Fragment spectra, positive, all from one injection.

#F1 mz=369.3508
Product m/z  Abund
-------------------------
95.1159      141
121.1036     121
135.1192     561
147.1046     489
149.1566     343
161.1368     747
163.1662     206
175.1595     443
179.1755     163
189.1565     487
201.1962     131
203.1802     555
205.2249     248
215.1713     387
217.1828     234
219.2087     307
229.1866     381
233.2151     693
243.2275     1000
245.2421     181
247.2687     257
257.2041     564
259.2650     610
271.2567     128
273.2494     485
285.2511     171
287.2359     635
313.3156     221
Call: Best ion formula, uncertain: C27H45+. This scan alone may not settle the call. Much of the strong signal is not assigned to this ion. Retention 25.0 min.

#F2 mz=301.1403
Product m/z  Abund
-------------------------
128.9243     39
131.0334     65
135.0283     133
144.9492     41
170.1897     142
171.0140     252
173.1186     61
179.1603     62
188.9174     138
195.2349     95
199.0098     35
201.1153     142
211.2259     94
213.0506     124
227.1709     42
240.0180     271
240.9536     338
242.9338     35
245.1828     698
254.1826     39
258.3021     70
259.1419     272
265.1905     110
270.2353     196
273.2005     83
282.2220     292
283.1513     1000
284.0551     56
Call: Best ion formula, uncertain: C16H22NaO4+. This scan alone may not settle the call. Retention 24.6 min.

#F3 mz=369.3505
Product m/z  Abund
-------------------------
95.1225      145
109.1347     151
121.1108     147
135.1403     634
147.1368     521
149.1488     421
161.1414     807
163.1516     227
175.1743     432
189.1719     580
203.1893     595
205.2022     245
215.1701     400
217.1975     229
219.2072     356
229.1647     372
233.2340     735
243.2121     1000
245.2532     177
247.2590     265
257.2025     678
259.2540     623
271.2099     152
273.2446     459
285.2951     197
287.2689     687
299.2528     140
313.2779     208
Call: Best ion formula, uncertain: C27H45+. This scan alone may not settle the call. Much of the strong signal is not assigned to this ion. Retention 25.2 min.

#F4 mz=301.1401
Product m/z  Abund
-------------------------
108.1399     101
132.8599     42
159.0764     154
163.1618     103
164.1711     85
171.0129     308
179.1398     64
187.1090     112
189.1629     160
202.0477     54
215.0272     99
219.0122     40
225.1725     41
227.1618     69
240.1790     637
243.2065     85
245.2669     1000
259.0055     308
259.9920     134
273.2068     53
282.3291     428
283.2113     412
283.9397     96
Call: The ion is C16H22NaO4+. Another ion of the same compound would help confirm this. Retention 25.3 min.

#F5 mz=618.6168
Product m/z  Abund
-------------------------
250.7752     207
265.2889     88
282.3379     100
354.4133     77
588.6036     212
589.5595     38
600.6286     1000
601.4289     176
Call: Reads as inorganic or metal-containing ion. Retention 24.7 min.

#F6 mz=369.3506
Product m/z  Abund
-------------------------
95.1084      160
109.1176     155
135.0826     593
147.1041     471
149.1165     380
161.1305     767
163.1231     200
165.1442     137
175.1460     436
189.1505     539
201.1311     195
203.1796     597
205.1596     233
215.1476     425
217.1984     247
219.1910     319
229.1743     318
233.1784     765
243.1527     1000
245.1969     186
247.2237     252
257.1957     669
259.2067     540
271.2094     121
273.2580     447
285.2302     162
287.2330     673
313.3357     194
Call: Best ion formula, uncertain: C27H45+. This scan alone may not settle the call. Much of the strong signal is not assigned to this ion. Retention 25.6 min.

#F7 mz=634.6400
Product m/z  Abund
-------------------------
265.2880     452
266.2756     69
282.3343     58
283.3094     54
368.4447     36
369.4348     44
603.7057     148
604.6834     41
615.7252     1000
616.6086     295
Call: Best ion formula, uncertain: C42H82NO2+. What was isolated is the M+2 isotope of that ion. Retention 25.2 min.

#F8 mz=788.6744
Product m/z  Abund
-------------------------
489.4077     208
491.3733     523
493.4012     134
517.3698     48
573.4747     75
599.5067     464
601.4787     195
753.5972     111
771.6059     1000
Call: Best ion formula, uncertain: C49H90NO6+. Much of the strong signal is not assigned to this ion. Retention 25.4 min.

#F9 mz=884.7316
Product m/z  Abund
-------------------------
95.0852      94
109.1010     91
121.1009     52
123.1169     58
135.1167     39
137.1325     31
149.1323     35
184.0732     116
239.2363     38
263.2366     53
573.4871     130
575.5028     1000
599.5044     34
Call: Best ion formula, uncertain: C55H98NO7+. Another ion of the same compound would help confirm this. Retention 25.7 min.
Peak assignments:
  95.0852 C7H11+
  109.1010 C8H13+
  121.1009 C9H13+
  123.1169 C9H15+
  184.0732 C9H12O4+•
  263.2366 C18H31O+
  573.4871 C37H65O4+
  575.5028 C37H67O4+

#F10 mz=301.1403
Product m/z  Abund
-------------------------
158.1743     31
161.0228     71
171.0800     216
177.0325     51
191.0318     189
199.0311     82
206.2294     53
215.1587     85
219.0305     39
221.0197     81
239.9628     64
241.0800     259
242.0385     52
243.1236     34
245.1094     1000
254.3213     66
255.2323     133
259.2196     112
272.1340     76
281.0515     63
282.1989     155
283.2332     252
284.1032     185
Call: The ion is C16H22NaO4+. Another ion of the same compound would help confirm this. Retention 25.5 min.

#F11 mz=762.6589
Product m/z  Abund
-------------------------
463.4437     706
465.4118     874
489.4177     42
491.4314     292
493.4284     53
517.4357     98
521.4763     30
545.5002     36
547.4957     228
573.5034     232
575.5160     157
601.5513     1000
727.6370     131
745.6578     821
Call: Best ion formula, uncertain: C47H88NO6+. Retention 25.3 min.

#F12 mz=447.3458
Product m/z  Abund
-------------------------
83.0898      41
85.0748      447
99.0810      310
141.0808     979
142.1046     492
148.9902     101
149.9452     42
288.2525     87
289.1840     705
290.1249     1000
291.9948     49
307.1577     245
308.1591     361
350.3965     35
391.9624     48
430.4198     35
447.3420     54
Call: Best ion formula, uncertain: C28H47O4+. This scan alone may not settle the call. Much of the strong signal is not assigned to this ion. Retention 24.7 min.

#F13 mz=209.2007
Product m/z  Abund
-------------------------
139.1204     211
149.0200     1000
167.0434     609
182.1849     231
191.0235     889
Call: The ion is C13H25N2+. This scan alone may not settle the call. Much of the strong signal is not assigned to this ion. Retention 25.7 min.

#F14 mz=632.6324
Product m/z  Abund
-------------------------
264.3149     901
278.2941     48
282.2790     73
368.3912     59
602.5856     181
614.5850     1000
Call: Best ion formula, uncertain: C42H82NO2+. This scan alone may not settle the call. Much of the strong signal is not assigned to this ion. Retention 25.1 min.

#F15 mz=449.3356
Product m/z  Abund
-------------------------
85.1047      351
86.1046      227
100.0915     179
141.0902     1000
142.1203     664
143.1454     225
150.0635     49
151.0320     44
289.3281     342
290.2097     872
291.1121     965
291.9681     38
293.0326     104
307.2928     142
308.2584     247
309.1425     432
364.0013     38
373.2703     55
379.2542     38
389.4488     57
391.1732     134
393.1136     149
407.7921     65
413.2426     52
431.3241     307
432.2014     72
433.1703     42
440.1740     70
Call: Best ion formula, uncertain: C26H45N2O4+. This scan alone may not settle the call. Much of the strong signal is not assigned to this ion. Retention 25.0 min.

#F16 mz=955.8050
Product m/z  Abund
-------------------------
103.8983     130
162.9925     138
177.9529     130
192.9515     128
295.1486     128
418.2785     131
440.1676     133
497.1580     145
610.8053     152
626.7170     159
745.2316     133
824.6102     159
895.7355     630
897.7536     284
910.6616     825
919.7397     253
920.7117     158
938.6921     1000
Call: Best ion formula, uncertain: C59H107N2O7+. Another ion of the same compound would help confirm this. Retention 25.2 min.

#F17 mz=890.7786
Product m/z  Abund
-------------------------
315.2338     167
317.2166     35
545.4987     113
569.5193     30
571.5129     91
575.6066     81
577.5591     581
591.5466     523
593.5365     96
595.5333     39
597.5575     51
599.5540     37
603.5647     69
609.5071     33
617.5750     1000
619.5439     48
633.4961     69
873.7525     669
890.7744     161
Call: Best ion formula, uncertain: C55H104NO7+. This scan alone may not settle the call. Retention 25.7 min.
Peak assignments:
  597.5575 C41H73O2+
  617.5750 C40H75NO3+•
  873.7525 C55H101O7+ (NH3 lost)
  890.7744 precursor

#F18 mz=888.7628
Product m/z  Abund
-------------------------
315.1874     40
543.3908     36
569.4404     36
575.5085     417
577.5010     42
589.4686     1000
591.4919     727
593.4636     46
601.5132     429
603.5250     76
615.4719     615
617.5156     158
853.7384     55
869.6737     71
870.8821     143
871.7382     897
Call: Best ion formula, uncertain: C55H102NO7+. Retention 25.2 min.

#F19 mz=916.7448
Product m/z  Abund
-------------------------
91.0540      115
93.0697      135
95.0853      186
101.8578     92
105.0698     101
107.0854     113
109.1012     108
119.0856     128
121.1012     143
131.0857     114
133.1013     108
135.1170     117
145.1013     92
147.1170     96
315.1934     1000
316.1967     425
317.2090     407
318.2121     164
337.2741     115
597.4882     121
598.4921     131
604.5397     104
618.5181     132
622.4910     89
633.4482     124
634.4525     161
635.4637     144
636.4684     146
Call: By mass alone: 147.1170 C11H15+, 145.1013 C11H13+, 135.1170 C10H15+, 133.1013 C10H13+, 131.0857 C10H11+, 121.1012 C9H13+, 119.0856 C9H11+, 109.1012 C8H13+, 107.0854 C8H11+, 105.0698 C8H9+, 95.0853 C7H11+, 93.0697 C7H9+, 91.0540 C7H7+. Formula: undetermined. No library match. Retention 25.7 min.

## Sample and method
Source: Homo sapiens
Material: plasma
Method: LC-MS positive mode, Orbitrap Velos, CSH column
Extract: modified Folch chloroform/methanol
Study: From prevention to disease perturbations: A multi-omic assessment of exercise and myocardial infarctions
